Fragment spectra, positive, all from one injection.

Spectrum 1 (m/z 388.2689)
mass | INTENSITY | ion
55.0546 | 17 | C4H7+
69.0701 | 14 | C5H9+
71.0857 | 11 | C5H11+
81.0700 | 14 | C6H9+
83.0491 | 19 | C5H7O+
93.0699 | 25 | C7H9+
101.0597 | 74 | C5H9O2+
111.0440 | 100 | C6H7O2+
119.0856 | 16 | C9H11+
129.0547 | 41 | C6H9O3+
147.0807 | 11 | C10H11O+
157.1011 | 9 | C12H13+
173.1327 | 15 | C13H17+
181.0860 | 35 | C10H13O3+
185.0960 | 14 | C13H13O+
189.1637 | 34 | C14H21+
299.2003 | 19 | C20H27O2+ loss of H11NO4
317.2107 | 57 | C20H29O3+ loss of H9NO3
318.2139 | 14 | 
335.2212 | 32 | C20H31O4+ loss of 2 H2O + NH3
353.2322 | 53 | C20H33O5+ loss of H2O + NH3
354.2372 | 15 | 
Annotation: Tentatively 6-keto-PGF1a, CCCCCC(O)C=CC1C(O)CC(O)C1CC(=O)CCCCC(=O)O (C20H34O6, [M+NH4]+). Likely class: Fatty Acyls. RT 209 s.
Candidates for C20H34O6 [M+NH4]+, with the chance of each: 6-keto-PGF1a, CCCCCC(O)C=CC1C(O)CC(O)C1CC(=O)CCCCC(=O)O, p=59% | CCCCCC(O)C=CC1C(O)CC2OC(C(O)CCCC(=O)O)CC21, p=5% | CCCCCC=CCC(O)C=CC(O)C1CC(O)C(CCCC(=O)O)O1, p=4% | not listed, p=32%

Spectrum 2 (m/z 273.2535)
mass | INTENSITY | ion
55.0547 | 9 | C4H7+
67.0545 | 13 | C5H7+
69.0701 | 11 | C5H9+
81.0699 | 22 | C6H9+
83.0856 | 14 | C6H11+
90.9765 | 64 | 
93.0698 | 9 | C7H9+
95.0855 | 36 | C7H11+
97.0647 | 10 | C6H9O+
97.1012 | 19 | C7H13+
105.0336 | 11 | 
109.1010 | 22 | C8H13+
123.0803 | 10 | C8H11O+
133.1014 | 12 | C10H13+
149.1326 | 10 | C11H17+
151.1481 | 11 | 
175.1482 | 43 | 
176.1519 | 9 | 
193.1590 | 34 | 
211.1691 | 24 | 
228.1957 | 100 | C13H26NO2+ loss of C2H7N
229.1991 | 16 | 
Annotation: Best ion formula, uncertain: C15H33N2O2+. The call may need more than this one scan. RT 248 s.

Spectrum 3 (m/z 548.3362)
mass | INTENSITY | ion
126.0220 | 50 | C2H8NO3S+
159.1167 | 20 | C12H15+
199.1483 | 14 | C15H19+
209.1329 | 13 | C16H17+
213.1635 | 15 | C16H21+
281.2259 | 22 | C21H29+
307.2418 | 14 | 
319.2412 | 26 | 
335.2370 | 16 | 
337.2522 | 56 | 
338.2561 | 19 | 
354.2789 | 52 | C24H36NO+
355.2625 | 32 | C24H35O2+
372.2892 | 21 | C24H38NO2+
380.2944 | 70 | C18H42N3O3S+
381.2971 | 22 | 
398.3048 | 35 | 
408.3107 | 24 | C24H42NO4+
416.3153 | 27 | 
434.3260 | 100 | 
435.3288 | 22 | 
478.2617 | 31 | 
Annotation: Best ion formula, uncertain: C26H50N3O7S+. Another ion of the same compound would help confirm this. RT 215 s.

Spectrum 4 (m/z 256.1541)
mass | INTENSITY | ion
58.0655 | 11 | C3H8N+
74.0966 | 100 | C4H12N+
81.0701 | 6 | C6H9+
82.9021 | 6 | 
84.9597 | 10 | 
89.0315 | 7 | 
91.8903 | 6 | 
93.9085 | 6 | 
95.0854 | 8 | C7H11+
99.0441 | 6 | C5H7O2+
104.1069 | 26 | C5H14NO+
109.1013 | 7 | C8H13+
111.0442 | 9 | C6H7O2+
123.0802 | 12 | C8H11O+
146.1424 | 6 | 
149.0594 | 8 | 
179.1066 | 7 | C11H15O2+ loss of C2H7NO2
181.0649 | 20 | 
193.1223 | 8 | C12H17O2+ loss of CH5NO2
214.9175 | 14 | 
217.8105 | 6 | 
232.9282 | 13 | 
Annotation: Best ion formula, uncertain: C13H22NO4+. RT 191 s.

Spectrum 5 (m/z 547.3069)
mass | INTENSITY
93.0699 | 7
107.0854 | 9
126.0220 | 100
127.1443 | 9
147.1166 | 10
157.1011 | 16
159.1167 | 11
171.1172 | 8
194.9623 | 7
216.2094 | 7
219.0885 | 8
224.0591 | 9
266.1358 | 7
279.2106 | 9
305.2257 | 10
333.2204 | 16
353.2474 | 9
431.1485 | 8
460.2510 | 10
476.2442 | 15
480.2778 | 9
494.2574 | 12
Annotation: Fragments with one fitting formula: 171.1172 C13H15+, 159.1167 C12H15+, 157.1011 C12H13+, 147.1166 C11H15+, 107.0854 C8H11+, 93.0699 C7H9+. RT 201 s.

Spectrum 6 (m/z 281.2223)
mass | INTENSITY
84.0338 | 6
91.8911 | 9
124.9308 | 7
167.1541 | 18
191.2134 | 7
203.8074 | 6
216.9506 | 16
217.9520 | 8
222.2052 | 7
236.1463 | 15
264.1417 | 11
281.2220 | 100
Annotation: Ion C16H29N2O2+, likely [M+H]+ of C16H28N2O2; structure open. RT 198 s.

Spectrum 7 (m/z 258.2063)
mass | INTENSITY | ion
55.0546 | 6 | C4H7+
69.0701 | 6 | C5H9+
81.0699 | 14 | C6H9+
83.0856 | 12 | C6H11+
91.8905 | 7 | 
95.0855 | 10 | C7H11+
97.1012 | 8 | C7H13+
104.1069 | 11 | 
107.0854 | 5 | C8H11+
109.1013 | 6 | C8H13+
121.1012 | 9 | C9H13+
138.1276 | 5 | 
163.1482 | 8 | C12H19+ loss of C2H9NO3
177.1635 | 5 | C13H21+ loss of CH7NO3
194.1903 | 8 | C13H24N+ loss of CH2O2 + H2O
195.1752 | 4 | C13H23O+ loss of CH5NO2
199.1694 | 100 | C12H23O2+ loss of C2H5NO
200.1728 | 18 | 
212.2011 | 6 | C13H26NO+ loss of CH2O2
222.1847 | 6 | C14H24NO+ loss of 2 H2O
240.1957 | 59 | C14H26NO2+ loss of H2O
241.1994 | 5 | 
Annotation: Best ion formula, uncertain: C14H28NO3+. This scan alone may not settle the call. RT 245 s.

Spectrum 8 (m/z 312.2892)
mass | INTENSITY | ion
63.9094 | 4 | 
69.0700 | 8 | C5H9+
81.0701 | 5 | C6H9+
83.0856 | 5 | C6H11+
84.9597 | 15 | 
90.9765 | 20 | 
99.0439 | 11 | C5H7O2+
109.1011 | 8 | C8H13+
120.1263 | 5 | 
135.1168 | 5 | C10H15+
151.8550 | 5 | 
164.8903 | 5 | 
174.9001 | 7 | 
192.9115 | 6 | 
220.9055 | 8 | 
230.8896 | 9 | 
248.9000 | 31 | 
253.2160 | 100 | C16H29O2+ loss of C3H9N
254.2197 | 15 | 
287.1161 | 5 | 
312.2889 | 44 | precursor
Annotation: Best ion formula, uncertain: C19H38NO2+. RT 293 s.

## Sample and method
Organism: Mus sp.
Instrument: Q Exactive
Material: small intestine lumen contents
Title: Mice GI lumen contents
Keywords: Metabolomics, Mice, Mice GI contents
